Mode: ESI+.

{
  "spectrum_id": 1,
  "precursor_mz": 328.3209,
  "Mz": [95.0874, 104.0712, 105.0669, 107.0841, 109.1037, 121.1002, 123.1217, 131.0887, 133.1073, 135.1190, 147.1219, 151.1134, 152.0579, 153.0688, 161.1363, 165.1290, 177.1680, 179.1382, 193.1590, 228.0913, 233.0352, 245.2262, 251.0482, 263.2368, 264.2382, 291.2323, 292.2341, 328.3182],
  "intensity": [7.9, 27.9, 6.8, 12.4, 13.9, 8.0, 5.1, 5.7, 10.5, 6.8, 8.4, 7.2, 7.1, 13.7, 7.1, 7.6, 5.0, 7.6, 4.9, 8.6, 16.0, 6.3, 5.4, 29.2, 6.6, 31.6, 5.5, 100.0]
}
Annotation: Ion formula probably C20H42NO2+. Retention time: 6.1 min.

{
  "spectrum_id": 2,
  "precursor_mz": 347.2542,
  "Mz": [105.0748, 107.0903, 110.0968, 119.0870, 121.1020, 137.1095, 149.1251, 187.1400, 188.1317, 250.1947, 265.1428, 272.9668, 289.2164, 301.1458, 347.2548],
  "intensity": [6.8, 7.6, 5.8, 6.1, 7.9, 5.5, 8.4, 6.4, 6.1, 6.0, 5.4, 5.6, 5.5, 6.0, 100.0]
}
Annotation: Ion formula probably C22H35O3+. A better scan would help confirm this. Retention time: 6.7 min.

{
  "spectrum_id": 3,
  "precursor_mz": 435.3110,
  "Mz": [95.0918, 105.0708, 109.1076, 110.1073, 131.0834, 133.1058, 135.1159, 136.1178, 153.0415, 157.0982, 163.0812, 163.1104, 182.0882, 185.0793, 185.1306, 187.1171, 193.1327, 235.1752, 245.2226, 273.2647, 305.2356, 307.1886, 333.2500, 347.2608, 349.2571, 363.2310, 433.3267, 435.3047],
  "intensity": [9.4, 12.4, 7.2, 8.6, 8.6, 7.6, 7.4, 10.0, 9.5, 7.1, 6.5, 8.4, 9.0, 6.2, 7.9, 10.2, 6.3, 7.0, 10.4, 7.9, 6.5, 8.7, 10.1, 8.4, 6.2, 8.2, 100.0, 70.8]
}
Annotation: Small ions: 105.0708 C8H9+. Retention time: 7.1 min.

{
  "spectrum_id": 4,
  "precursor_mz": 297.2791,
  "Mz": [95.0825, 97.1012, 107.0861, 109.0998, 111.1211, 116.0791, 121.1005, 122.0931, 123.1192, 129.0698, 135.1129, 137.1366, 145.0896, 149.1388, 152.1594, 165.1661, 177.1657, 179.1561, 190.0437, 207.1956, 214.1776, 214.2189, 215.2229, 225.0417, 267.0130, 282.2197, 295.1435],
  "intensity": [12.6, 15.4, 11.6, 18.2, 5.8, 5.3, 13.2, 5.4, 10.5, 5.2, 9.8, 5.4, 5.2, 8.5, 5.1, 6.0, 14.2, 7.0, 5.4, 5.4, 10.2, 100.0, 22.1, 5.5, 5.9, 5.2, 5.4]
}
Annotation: Ion formula probably C19H37O2+. Much of the strong signal is not assigned to this ion. Retention time: 7.3 min.

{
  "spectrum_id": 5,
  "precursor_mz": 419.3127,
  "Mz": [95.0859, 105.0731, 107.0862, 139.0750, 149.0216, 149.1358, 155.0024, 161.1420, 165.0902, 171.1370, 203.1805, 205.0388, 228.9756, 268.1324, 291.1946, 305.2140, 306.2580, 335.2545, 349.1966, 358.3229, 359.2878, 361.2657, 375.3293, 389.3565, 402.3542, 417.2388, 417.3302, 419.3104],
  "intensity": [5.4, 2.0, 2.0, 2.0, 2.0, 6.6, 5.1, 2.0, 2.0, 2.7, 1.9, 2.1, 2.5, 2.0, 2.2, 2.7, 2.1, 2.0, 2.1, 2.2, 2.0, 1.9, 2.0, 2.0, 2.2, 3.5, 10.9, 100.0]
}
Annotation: Small ions: 107.0862 C8H11+, 95.0859 C7H11+. Retention time: 7.4 min.

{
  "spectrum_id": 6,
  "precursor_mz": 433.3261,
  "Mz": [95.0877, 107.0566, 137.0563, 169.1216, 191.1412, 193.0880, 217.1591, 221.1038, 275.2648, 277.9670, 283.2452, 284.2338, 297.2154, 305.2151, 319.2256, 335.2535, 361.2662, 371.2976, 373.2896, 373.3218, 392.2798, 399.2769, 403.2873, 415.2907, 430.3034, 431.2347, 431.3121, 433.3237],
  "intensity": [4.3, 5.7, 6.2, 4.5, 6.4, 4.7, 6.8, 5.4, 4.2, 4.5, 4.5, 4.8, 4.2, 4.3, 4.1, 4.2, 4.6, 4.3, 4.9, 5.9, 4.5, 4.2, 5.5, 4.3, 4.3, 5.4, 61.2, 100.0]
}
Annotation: Formula candidates: C22H45N2O6+ (61% of fragment height). Retention time: 7.5 min.

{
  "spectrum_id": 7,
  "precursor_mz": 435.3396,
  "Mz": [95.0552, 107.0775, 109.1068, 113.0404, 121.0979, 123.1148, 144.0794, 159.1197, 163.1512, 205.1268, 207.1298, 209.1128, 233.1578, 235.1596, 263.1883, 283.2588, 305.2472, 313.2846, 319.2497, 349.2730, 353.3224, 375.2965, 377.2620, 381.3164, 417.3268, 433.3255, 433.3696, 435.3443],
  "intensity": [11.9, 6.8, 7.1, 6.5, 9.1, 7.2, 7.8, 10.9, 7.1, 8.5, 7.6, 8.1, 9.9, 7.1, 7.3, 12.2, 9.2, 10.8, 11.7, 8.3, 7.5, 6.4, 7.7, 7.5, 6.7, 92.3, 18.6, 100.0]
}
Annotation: Unassigned. Retention time: 7.5 min.

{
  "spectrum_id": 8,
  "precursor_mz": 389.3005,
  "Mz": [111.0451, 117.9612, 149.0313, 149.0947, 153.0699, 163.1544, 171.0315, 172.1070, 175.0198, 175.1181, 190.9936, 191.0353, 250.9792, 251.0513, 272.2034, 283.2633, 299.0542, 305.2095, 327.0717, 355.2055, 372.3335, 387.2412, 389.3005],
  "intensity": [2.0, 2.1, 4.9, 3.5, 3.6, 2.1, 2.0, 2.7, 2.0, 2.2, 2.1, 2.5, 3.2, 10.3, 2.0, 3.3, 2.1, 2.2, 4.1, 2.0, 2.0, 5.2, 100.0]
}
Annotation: Small ions: 163.1544 C6H19N4O+, 111.0451 C6H7O2+. Retention time: 7.5 min.

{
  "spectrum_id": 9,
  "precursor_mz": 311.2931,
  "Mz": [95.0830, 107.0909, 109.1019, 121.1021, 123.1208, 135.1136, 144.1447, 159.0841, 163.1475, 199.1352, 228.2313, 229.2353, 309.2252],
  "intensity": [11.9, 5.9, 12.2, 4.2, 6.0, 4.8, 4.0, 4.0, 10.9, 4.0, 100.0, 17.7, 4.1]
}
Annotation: Ion formula probably C20H39O2+. Much of the strong signal is not assigned to this ion. Retention time: 7.5 min.

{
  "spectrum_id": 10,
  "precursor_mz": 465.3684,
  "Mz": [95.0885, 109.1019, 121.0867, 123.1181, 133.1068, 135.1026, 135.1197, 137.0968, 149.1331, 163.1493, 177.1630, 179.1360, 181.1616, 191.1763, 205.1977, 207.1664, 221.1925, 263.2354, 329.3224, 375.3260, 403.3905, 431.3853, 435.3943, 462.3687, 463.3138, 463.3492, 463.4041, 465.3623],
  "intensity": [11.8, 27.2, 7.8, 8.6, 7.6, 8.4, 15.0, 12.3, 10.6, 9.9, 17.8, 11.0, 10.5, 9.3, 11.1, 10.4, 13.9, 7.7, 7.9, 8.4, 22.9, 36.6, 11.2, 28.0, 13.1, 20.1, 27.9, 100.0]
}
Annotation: Small ions: 163.1493 C12H19+, 149.1331 C11H17+, 137.0968 C9H13O+, 109.1019 C8H13+. Retention time: 8.5 min.

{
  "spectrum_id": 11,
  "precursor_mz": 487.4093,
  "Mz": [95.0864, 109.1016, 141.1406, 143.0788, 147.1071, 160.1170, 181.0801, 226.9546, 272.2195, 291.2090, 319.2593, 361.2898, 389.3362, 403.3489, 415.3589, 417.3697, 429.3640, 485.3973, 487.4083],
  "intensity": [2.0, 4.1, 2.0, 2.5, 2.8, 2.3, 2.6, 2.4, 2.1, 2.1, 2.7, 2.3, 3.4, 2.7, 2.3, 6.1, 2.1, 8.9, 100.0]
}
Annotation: Formula candidates: C27H55N2O5+ (56% of fragment height). Small ions: 109.1016 C8H13+, 95.0864 C7H11+. Retention time: 8.8 min.

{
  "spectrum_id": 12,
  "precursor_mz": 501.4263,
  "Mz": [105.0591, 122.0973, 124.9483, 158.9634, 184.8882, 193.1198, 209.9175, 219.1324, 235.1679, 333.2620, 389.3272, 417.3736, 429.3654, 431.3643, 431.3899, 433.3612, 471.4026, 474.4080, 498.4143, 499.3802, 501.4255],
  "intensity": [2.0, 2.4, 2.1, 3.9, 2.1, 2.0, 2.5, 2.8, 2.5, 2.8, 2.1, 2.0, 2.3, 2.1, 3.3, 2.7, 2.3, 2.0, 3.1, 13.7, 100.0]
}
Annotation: Precursor loses C5H8 to 433.3612. Small ions: 122.0973 C8H12N+. Retention time: 9.0 min.

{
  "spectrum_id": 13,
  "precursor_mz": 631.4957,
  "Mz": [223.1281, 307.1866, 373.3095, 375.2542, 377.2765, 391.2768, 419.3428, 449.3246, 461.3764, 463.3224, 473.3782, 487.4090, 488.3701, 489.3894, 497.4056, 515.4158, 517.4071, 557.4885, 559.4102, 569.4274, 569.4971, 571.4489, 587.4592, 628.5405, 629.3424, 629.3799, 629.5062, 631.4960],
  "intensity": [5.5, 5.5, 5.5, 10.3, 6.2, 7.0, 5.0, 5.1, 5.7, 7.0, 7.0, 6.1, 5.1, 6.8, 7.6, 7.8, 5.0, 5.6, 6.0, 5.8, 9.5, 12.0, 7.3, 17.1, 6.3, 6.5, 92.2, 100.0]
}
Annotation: Ion formula probably C37H68NaO6+. A better scan would help confirm this. Retention time: 9.0 min.

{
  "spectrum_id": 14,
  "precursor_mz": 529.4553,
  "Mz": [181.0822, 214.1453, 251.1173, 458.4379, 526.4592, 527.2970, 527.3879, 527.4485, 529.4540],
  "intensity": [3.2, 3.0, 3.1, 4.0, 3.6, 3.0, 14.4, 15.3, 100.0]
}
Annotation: Ion formula probably C33H62NaO3+. This ion alone may not settle the call. Retention time: 9.3 min.

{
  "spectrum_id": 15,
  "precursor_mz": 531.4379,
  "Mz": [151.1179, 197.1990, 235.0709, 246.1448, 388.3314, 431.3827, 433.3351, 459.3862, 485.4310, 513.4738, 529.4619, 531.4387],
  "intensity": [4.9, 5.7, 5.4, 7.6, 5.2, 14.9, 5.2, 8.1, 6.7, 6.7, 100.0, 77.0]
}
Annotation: The ion is C32H60NaO4+. A better scan would help confirm this. Retention time: 9.4 min.

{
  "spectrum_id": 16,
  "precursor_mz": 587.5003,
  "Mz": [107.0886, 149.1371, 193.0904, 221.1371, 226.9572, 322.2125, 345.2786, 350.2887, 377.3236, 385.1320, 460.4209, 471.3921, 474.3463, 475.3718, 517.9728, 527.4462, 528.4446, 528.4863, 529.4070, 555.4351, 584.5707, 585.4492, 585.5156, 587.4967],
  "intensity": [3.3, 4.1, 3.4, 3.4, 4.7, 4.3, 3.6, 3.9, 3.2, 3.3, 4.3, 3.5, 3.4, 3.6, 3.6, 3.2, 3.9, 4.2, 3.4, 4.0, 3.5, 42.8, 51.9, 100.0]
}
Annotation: The ion is C36H68NaO4+. This ion alone may not settle the call. Retention time: 9.6 min.

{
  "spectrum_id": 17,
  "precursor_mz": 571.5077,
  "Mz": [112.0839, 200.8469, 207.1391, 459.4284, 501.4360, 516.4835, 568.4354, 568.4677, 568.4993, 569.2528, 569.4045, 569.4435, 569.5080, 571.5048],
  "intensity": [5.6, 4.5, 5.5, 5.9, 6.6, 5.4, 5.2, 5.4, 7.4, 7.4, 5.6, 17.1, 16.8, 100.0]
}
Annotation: Ion formula probably C36H68NaO3+. This ion alone may not settle the call. Retention time: 9.9 min.

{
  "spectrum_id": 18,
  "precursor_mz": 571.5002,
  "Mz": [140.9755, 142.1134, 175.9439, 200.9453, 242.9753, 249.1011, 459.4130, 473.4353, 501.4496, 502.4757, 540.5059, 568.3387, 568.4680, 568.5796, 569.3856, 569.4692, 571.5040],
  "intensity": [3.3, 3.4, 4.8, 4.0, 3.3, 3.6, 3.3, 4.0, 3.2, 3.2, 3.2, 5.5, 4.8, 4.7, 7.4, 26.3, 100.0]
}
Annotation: Ion formula probably C36H68NaO3+. This ion alone may not settle the call. Retention time: 9.9 min.

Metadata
Source given for the study: animalia
MS platform: maXis
Preparation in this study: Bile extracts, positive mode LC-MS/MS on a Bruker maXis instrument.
Method: positive mode LC-MS/MS, maXis
Material: bile
Title: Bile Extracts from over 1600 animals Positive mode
